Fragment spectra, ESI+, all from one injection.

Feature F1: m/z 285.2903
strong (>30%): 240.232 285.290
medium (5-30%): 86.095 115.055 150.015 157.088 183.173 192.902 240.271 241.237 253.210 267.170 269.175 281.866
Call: Best ion formula, uncertain: C17H37N2O+. Observed at 4.9 min.

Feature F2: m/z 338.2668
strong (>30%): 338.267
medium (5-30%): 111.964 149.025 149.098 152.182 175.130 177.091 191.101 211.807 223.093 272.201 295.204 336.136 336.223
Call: Ion formula C18H37NNaO3+; adduct and structure open. Another ion of the same compound would help confirm this. Observed at 5.0 min.

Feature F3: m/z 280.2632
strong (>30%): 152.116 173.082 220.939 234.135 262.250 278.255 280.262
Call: Best ion formula, uncertain: C18H34NO+. This scan alone may not settle the call. Observed at 5.0 min.

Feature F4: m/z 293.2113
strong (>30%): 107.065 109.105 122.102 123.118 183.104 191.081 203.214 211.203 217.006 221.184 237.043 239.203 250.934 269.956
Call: Best ion formula, uncertain: C16H30NaO3+. Another ion of the same compound would help confirm this. Much of the strong signal is not assigned to this ion. Observed at 5.0 min.

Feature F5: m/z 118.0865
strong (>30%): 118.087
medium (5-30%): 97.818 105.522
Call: Best ion formula, uncertain: C5H12NO2+. This scan alone may not settle the call. Observed at 5.1 min.

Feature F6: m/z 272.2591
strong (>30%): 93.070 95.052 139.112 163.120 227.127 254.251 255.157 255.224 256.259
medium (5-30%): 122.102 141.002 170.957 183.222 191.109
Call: Best ion formula, uncertain: C16H34NO2+. Much of the strong signal is not assigned to this ion. Observed at 5.1 min.

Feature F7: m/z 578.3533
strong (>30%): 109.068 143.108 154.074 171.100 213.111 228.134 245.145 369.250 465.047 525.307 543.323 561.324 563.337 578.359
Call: Mass differences fit NH3 to 561.324. Small ions: 143.108 C8H15O2+. No confident formula. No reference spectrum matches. Observed at 5.1 min.

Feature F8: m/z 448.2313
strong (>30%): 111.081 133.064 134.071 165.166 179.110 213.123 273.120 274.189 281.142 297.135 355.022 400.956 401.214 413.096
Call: Best ion formula, uncertain: C24H34NO7+. Another ion of the same compound would help confirm this. Much of the strong signal is not assigned to this ion. Observed at 5.1 min.

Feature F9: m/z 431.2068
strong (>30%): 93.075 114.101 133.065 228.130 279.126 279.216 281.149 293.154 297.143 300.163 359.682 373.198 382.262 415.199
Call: Best ion formula, uncertain: C24H31O7+. This scan alone may not settle the call. Much of the strong signal is not assigned to this ion. Observed at 5.1 min.

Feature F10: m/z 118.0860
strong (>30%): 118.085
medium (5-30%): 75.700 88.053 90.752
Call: Best ion formula, uncertain: C5H12NO2+. This scan alone may not settle the call. Observed at 5.1 min.

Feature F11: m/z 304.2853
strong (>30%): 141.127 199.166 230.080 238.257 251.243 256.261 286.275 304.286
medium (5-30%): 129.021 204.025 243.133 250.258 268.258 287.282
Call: Best ion formula, uncertain: C17H38NO3+. Observed at 5.2 min.

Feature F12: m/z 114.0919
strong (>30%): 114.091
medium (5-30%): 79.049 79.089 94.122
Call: Best ion formula, uncertain: C6H12NO+. This scan alone may not settle the call. Observed at 5.2 min.

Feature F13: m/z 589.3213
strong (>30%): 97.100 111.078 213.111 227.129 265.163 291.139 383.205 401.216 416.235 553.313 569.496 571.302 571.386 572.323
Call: Best ion formula, uncertain: C29H49O12+. Another ion of the same compound would help confirm this. Much of the strong signal is not assigned to this ion. Observed at 5.2 min.

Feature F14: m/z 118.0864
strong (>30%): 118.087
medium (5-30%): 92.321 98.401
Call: Best ion formula, uncertain: C5H12NO2+. This scan alone may not settle the call. Observed at 5.2 min.

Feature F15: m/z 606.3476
strong (>30%): 213.112 [C11H17O4+] 227.128 [C12H19O4+] 383.205 [C20H31O7+] 401.216 [C20H33O8+] 402.219 415.232 [C21H35O8+ (C8H17NO4 lost)] 553.304 [C29H45O10+ (2 H2O + NH3 lost)] 571.313 [C29H47O11+ (H2O + NH3 lost)] 572.313
medium (5-30%): 157.088 189.111 [C9H17O4+] 416.240 419.223 [C20H35O9+ (C9H17NO3 lost)] 554.306
Call: Ion formula C29H52NO12+; adduct and structure open. Class: Glycerolipids. This scan alone may not settle the call. Confidence 0.96. Observed at 5.2 min.

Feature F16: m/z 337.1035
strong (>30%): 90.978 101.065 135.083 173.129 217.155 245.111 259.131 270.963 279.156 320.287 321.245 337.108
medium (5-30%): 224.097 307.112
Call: Best ion formula, uncertain: C18H18NaO5+. Another ion of the same compound would help confirm this. Much of the strong signal is not assigned to this ion. Observed at 5.2 min.

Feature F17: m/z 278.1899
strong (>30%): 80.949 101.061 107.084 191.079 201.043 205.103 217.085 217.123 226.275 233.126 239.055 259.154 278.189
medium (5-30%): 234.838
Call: Best ion formula, uncertain: C20H24N+. This scan alone may not settle the call. Much of the strong signal is not assigned to this ion. Observed at 5.3 min.

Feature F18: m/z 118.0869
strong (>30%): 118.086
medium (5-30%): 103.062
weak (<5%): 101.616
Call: Best ion formula, uncertain: C5H12NO2+. This scan alone may not settle the call. Confidence 0.76. Observed at 5.3 min.

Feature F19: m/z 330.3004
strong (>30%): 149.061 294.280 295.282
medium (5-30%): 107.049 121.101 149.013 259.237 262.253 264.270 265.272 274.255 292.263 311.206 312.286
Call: Best ion formula, uncertain: C19H40NO3+. Observed at 5.3 min.

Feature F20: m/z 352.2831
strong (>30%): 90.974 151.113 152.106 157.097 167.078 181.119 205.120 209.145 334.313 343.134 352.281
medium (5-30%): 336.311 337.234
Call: Best ion formula, uncertain: C19H39NNaO3+. Another ion of the same compound would help confirm this. Much of the strong signal is not assigned to this ion. Observed at 5.3 min.

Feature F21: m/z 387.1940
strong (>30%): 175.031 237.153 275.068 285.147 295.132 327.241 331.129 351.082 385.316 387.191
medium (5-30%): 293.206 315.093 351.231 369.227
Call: Best ion formula, uncertain: C21H27N2O5+. This scan alone may not settle the call. Observed at 5.3 min.

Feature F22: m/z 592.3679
strong (>30%): 227.129 [C12H19O4+] 369.229 [C20H33O6+] 387.237 [C20H35O7+] 415.232 [C21H35O8+ (C8H19NO3 lost)] 557.335 [C29H49O10+ (H2O + NH3 lost)] 575.341 [C29H51O11+ (NH3 lost)] 576.359
medium (5-30%): 97.102 [C7H13+] 189.112 [C9H17O4+] 388.242 397.223 509.121 539.315 558.338
Call: Best ion formula, uncertain: C29H54NO11+. Another ion of the same compound would help confirm this. Confidence 0.73. Observed at 5.3 min.

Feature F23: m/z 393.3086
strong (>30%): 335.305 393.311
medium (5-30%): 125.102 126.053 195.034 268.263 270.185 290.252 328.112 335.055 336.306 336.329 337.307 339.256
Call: Best ion formula, uncertain: C21H42N2NaO3+. Another ion of the same compound would help confirm this. Observed at 5.3 min.

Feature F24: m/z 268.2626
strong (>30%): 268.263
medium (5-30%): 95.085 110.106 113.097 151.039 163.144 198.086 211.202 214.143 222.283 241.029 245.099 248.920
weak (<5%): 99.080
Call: Best ion formula, uncertain: C17H34NO+. This scan alone may not settle the call. Observed at 5.3 min.

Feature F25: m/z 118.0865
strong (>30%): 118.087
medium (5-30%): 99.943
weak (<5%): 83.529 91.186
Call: Ion formula C5H12NO2+; adduct and structure open. This scan alone may not settle the call. Observed at 5.4 min.

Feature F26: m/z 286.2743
strong (>30%): 268.265 [C17H34NO+ (H2O lost)]
medium (5-30%): 81.069 [C6H9+] 106.086 [C4H12NO2+ (C13H24 lost)] 111.120 113.076 170.853 209.068 217.880 239.261 250.256 251.247 269.269 270.277 286.276 [C17H36NO2+ precursor]
Call: Tentatively 1-aminoheptadec-3-ene-1,2-diol, CCCCCCCCCCCCCC=CC(O)C(N)O or a related isomer (C17H35NO2, [M+H]+). Confidence 0.51. Observed at 5.4 min.

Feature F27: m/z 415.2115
strong (>30%): 119.086 [C9H11+]
medium (5-30%): 91.055 [C7H7+] 107.082 111.043 [C6H7O2+] 120.089 127.044 135.083 147.066 [C6H11O4+] 153.089 169.122 [C10H17O2+] 199.123 253.179 [C15H25O3+ (C9H6O3 lost)] 393.164 415.216 [C24H31O6+ precursor]
Call: C24H31O6+; most likely C24H30O6 as [M+H]+. No structure assigned. This scan alone may not settle the call. Confidence 0.78. Observed at 5.4 min.

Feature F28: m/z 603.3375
strong (>30%): 227.126 [C12H19O4+] 415.232 [C21H35O8+ (C9H16O4 lost)] 567.314 [C30H47O10+ (2 H2O lost)] 585.322 [C30H49O11+ (H2O lost)]
medium (5-30%): 151.061 [C5H11O5+] 153.094 155.110 171.101 [C9H15O3+] 214.137 273.134 [C13H21O6+] 401.223 416.240 417.240 457.290 [C28H41O5+ (C2H10O7 lost)]
Call: Best ion formula, uncertain: C30H51O12+. This scan alone may not settle the call. Confidence 0.76. Observed at 5.4 min.

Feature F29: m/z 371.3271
strong (>30%): 268.265 [C17H34NO+ (C4H9NO2 lost)] 371.326 [C21H43N2O3+ precursor]
medium (5-30%): 269.270
weak (<5%): 107.082 192.102 207.135 238.938 270.270 271.229 284.107 310.242 334.236 355.071 364.156
Call: Best ion formula, uncertain: C21H43N2O3+. Confidence 0.77. Observed at 5.4 min.

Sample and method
Species: Homo sapiens
MS platform: maXis
Study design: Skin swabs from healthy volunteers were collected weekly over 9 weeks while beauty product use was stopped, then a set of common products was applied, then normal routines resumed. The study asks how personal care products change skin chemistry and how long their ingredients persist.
Clinical group: healthy
Material: skin swab, Foot
Treatment: no beauty products
Time: week 1.5
Method: C18 positive ESI, maXis Q-TOF
Title: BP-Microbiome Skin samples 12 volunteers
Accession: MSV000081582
